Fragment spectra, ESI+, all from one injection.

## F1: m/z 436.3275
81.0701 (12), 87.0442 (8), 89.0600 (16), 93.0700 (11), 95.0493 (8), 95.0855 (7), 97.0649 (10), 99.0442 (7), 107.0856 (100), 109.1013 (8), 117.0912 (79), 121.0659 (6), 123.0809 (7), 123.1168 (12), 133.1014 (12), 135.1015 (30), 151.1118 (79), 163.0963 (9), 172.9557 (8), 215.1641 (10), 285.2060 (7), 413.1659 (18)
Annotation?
By mass alone: 151.1118 C10H15O+, 135.1015 C6H15O3+, 117.0912 C6H13O2+, 107.0856 C8H11+, 89.0600 C4H9O2+. Tentative formulas, best first: C22H46NO7+ (92% of fragment height). Top candidate: [M+NH4]+ of C22H42O7. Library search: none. Eluted at 8.9 min.

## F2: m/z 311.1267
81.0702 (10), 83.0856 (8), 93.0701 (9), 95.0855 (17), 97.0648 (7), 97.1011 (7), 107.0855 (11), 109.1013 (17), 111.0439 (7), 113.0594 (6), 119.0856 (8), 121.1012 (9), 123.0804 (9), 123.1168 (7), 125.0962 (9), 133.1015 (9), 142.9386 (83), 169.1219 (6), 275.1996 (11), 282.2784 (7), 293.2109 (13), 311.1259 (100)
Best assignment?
By mass alone: 121.1012 C9H13+, 109.1013 C8H13+, 107.0855 C8H11+, 95.0855 C7H11+, 81.0702 C6H9+. Tentative formulas, best first: C13H28O2PS2+ (86% of fragment height). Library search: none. Eluted at 9.9 min.

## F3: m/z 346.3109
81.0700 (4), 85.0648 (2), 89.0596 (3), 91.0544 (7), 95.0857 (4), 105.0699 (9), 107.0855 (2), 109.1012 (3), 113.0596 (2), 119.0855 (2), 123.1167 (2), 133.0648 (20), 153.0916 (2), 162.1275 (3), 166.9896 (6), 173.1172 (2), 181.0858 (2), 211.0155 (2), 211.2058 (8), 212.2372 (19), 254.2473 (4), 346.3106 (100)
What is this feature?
Fragments: 212.2372 C14H30N+, 211.2058 C14H27O+, 133.0648 C9H9O+, 105.0699 C8H9+. Ion formula probably C23H40NO+. Estimated probability 0.81. Eluted at 10.0 min.

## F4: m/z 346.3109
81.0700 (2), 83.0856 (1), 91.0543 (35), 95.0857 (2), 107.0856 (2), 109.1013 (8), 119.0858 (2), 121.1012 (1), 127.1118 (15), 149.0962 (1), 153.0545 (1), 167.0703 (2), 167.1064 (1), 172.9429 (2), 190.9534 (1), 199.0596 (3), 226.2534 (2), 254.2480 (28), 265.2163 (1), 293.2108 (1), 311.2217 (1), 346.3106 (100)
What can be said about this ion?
[M]+ of C23H40NO; a weak lead is CC(=O)CCCCCCCCCCCC[N+](C)(C)Cc1ccccc1 or something close to it. This scan alone may not settle the call. Estimated probability 0.60. Eluted at 9.7 min.
Ranked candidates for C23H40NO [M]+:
  CC(=O)CCCCCCCCCCCC[N+](C)(C)Cc1ccccc1, p=60%
  not listed, p=40%

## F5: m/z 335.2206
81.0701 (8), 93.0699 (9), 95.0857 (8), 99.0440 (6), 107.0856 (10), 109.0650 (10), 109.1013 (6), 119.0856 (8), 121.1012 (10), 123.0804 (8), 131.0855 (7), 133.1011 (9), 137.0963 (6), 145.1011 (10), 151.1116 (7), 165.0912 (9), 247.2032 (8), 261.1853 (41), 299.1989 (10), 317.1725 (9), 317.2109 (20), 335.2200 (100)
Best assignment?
Neutral losses: H2O to 317.2109, 2 H2O to 299.1989. Ion formula probably C18H32NaO4+. This ion alone may not settle the call. Estimated probability 0.89. Eluted at 9.7 min.

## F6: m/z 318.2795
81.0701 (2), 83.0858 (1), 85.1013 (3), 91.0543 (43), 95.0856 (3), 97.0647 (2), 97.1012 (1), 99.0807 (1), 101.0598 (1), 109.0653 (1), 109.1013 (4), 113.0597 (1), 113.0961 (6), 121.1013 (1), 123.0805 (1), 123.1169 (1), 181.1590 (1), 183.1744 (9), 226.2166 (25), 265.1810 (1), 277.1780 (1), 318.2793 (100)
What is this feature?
Main product ions: 226.2166 C14H28NO+, 91.0543 C7H7+. Ion C21H36NO+, likely [M]+ of C21H36NO; structure open. Class: Benzene and substituted derivatives. Estimated probability 0.85. Eluted at 8.8 min.
Ranked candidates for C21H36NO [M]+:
  CCCCCCC(=O)CCCCC[N+](C)(C)Cc1ccccc1 (in silico), p=18%
  not listed, p=82%

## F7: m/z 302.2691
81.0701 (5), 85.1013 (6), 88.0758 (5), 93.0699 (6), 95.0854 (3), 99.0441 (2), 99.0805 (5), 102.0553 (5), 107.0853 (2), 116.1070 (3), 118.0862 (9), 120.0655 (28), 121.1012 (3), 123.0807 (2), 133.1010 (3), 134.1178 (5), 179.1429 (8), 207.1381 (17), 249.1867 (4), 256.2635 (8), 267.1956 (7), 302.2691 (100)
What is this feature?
Neutral losses: CH2O2 to 256.2635. [M+H]+ of C17H35NO3; probably CCCCCCCCCCCCCNC(C(=O)O)C(C)O or a near isomer. Estimated probability 0.80. Eluted at 9.2 min.
Ranked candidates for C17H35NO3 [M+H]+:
  CCCCCCCCCCCCCNC(C(=O)O)C(C)O, p=38%
  3-hydroxy-2-(tetradecylamino)propanoic acid, CCCCCCCCCCCCCCNC(CO)C(=O)O, p=3%
  not listed, p=59%

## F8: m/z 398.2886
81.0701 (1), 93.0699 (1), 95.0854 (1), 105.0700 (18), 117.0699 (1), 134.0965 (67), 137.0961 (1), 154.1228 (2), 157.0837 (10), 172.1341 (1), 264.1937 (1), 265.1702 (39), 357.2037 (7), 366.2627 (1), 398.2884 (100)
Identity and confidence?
Ion formula probably C22H40NO5+. This scan alone may not settle the call. Estimated probability 0.73. Eluted at 9.5 min.

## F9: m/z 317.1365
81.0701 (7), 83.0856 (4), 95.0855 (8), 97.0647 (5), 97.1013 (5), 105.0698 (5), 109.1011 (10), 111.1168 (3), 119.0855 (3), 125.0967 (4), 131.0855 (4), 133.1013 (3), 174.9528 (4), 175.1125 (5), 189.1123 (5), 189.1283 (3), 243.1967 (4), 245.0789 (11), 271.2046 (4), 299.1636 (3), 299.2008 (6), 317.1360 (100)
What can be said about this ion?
Ion formula probably C16H22NaO5+. Estimated probability 0.81. Eluted at 9.0 min.

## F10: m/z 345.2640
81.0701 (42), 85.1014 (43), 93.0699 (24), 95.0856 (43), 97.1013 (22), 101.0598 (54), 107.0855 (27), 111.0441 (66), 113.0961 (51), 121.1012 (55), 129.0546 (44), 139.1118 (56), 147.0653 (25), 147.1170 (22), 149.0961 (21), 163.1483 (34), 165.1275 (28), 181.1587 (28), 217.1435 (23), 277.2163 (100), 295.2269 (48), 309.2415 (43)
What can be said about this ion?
Tentatively the lipid FA 18:1;O3 methyl ester (C19H36O5, [M+H]+). Estimated probability 0.52. Eluted at 9.6 min.

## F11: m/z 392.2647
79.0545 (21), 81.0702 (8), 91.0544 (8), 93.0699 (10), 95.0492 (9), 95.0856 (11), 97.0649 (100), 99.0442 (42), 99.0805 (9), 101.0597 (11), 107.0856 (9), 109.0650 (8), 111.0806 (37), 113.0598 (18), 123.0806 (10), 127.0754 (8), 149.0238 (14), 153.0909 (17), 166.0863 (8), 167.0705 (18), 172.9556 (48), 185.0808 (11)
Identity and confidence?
Ion formula probably C19H38NO7+. Estimated probability 0.60. Eluted at 9.4 min.

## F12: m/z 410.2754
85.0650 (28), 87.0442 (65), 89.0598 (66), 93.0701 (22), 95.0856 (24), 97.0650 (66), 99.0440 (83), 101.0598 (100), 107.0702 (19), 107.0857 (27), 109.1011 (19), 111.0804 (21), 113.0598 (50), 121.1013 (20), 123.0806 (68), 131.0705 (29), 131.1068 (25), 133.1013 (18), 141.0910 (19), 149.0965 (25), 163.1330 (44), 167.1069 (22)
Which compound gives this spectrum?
Ion C19H40NO8+, likely [M+NH4]+ of C19H36O8; structure open. Estimated probability 0.78. Eluted at 9.4 min.

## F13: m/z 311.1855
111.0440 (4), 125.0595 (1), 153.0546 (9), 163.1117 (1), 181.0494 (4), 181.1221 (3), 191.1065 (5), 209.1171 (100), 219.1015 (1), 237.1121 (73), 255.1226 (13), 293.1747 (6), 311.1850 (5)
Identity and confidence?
Neutral losses: C4H8 to 255.1226. Ion C17H27O5+, likely [M+H]+ of C17H26O5; structure open. Estimated probability 0.83. Eluted at 9.2 min.

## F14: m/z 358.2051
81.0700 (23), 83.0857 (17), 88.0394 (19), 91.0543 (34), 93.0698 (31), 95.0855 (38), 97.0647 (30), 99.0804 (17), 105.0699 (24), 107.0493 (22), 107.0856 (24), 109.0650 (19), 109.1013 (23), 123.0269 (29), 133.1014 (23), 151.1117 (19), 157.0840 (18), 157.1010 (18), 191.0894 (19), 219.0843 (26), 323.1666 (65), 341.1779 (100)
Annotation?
Neutral losses: NH3 to 341.1779. Ion formula probably C18H32NO4S+. Estimated probability 0.60. Eluted at 8.8 min.

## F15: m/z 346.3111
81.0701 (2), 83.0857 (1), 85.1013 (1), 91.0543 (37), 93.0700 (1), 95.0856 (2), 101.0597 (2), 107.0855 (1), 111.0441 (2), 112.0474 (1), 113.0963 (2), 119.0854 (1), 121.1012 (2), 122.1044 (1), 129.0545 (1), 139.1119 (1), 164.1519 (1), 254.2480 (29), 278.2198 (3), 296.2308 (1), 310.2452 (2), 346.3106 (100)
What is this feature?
[M]+ of C23H40NO; a weak lead is CC(=O)CCCCCCCCCCCC[N+](C)(C)Cc1ccccc1 or something close to it. Estimated probability 0.67. Eluted at 9.6 min.
Ranked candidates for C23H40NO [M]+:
  CC(=O)CCCCCCCCCCCC[N+](C)(C)Cc1ccccc1, p=67%
  not listed, p=33%

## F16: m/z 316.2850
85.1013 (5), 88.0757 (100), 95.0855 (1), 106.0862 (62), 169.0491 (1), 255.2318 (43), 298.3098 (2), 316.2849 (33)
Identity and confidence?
Main product ions: 255.2318 C16H31O2+, 106.0862 C4H12NO2+, 88.0757 C4H10NO+. [M+H]+ of C18H37NO3; probably N,N-bis(2-hydroxyethyl)tetradecanamide, CCCCCCCCCCCCCC(=O)N(CCO)CCO or a near isomer. Class: Fatty Acyls. Estimated probability 0.73. Eluted at 10.0 min.
Ranked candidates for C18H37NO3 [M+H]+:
  N,N-bis(2-hydroxyethyl)tetradecanamide, CCCCCCCCCCCCCC(=O)N(CCO)CCO, p=73%
  not listed, p=27%

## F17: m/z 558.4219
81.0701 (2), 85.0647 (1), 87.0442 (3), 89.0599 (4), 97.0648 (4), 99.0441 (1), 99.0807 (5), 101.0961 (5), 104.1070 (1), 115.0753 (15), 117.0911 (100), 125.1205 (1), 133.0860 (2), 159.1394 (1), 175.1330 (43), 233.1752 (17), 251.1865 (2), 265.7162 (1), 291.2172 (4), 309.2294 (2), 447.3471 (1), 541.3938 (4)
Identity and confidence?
[M+NH4]+ of C27H56O10; best candidate, uncertain: PPG (9), CC(O)COC(C)COC(C)COC(C)COC(C)COC(C)COC(C)COC(C)COC(C)CO. Class: Organooxygen compounds. Estimated probability 0.67. Eluted at 8.5 min.
Ranked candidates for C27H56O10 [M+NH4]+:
  PPG (9), CC(O)COC(C)COC(C)COC(C)COC(C)COC(C)COC(C)COC(C)COC(C)CO, p=67%
  not listed, p=33%

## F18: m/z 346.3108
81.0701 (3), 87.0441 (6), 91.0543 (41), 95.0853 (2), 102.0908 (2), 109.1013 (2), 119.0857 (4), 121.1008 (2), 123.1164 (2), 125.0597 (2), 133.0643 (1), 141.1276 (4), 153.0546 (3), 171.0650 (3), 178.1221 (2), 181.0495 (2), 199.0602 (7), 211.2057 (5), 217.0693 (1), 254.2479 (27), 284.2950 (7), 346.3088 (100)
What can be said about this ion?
Assigned ions: 254.2479 C16H32NO+, 91.0543 C7H7+. [M]+ of C23H40NO; a weak lead is CC(=O)CCCCCCCCCCCC[N+](C)(C)Cc1ccccc1 or something close to it. Estimated probability 0.65. Eluted at 9.8 min.
Ranked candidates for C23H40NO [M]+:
  CC(=O)CCCCCCCCCCCC[N+](C)(C)Cc1ccccc1, p=65%
  not listed, p=35%

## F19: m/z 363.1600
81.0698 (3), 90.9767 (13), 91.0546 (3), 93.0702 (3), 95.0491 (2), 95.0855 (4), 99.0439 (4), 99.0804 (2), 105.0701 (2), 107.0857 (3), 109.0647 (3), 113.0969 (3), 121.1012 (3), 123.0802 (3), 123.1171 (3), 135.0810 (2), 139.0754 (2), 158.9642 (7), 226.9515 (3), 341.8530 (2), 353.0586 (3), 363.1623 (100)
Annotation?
Ion formula probably C18H28NaO4S+. This ion alone may not settle the call. Estimated probability 0.74. Eluted at 8.4 min.

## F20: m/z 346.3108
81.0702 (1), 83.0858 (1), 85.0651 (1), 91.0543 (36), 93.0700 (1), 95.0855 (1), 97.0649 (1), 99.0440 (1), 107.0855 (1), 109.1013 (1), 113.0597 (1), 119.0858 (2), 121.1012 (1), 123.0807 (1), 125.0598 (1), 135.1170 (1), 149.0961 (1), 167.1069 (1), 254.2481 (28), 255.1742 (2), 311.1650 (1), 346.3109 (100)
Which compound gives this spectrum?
Ion C23H40NO+, likely [M]+ of C23H40NO; structure open. Class: Benzene and substituted derivatives. Estimated probability 0.86. Eluted at 9.5 min.
Ranked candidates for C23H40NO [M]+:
  CC(=O)CCCCCCCCCCCC[N+](C)(C)Cc1ccccc1, p=6%
  CCCCCCCCCCCC(=O)CC[N+](C)(C)Cc1ccccc1 (in silico), p=4%
  CCCCCCCCC(=O)CCCCC[N+](C)(C)Cc1ccccc1 (in silico), p=3%
  not listed, p=87%

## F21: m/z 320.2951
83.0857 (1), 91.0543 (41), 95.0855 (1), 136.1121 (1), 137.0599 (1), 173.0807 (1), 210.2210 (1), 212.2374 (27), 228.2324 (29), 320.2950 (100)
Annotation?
Ion C21H38NO+, likely [M]+ of C21H38NO; structure open. Class: Benzene and substituted derivatives. Estimated probability 0.91. Eluted at 9.8 min.
Ranked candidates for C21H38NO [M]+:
  benzyl-(12-hydroxydodecyl)-dimethylazanium, C[N+](C)(CCCCCCCCCCCCO)Cc1ccccc1, p=30%
  benzyl-(2-hydroxydodecyl)-dimethylazanium, CCCCCCCCCCC(O)C[N+](C)(C)Cc1ccccc1, p=12%
  benzyl-(11-hydroxydodecyl)-dimethylazanium, CC(O)CCCCCCCCCC[N+](C)(C)Cc1ccccc1, p=10%
  not listed, p=48%

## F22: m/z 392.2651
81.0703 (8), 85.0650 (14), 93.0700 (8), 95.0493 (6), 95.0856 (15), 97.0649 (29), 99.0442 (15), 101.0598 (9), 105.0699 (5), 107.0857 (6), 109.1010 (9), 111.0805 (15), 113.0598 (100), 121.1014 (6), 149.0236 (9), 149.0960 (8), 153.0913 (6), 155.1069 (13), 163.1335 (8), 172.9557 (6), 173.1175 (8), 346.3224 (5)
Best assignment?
Ion formula probably C19H38NO7+. Estimated probability 0.60. Eluted at 9.6 min.

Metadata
Acquired on: Q Exactive
Study design: Non-targeted metabolomics of dissolved organic matter extracted from seawater of a Patagonian fjord. Samples were taken at several stations and depths.
Run details: run type: blank
Dataset: DOM - Patagonia Fjord
